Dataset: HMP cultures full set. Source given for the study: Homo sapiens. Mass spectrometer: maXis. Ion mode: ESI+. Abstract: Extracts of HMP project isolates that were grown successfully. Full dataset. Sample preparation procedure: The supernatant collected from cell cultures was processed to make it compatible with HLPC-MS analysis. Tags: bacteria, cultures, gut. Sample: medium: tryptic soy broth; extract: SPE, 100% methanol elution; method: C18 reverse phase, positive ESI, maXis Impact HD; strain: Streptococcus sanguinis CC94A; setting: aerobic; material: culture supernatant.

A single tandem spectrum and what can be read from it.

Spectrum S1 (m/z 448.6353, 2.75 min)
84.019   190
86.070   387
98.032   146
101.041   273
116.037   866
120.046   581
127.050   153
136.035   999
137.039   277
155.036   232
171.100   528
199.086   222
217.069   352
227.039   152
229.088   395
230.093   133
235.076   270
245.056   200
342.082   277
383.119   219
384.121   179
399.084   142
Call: Small ions: 127.050 C5H7N2O2+, 86.070 C3H8N3+. No formula scored well. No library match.
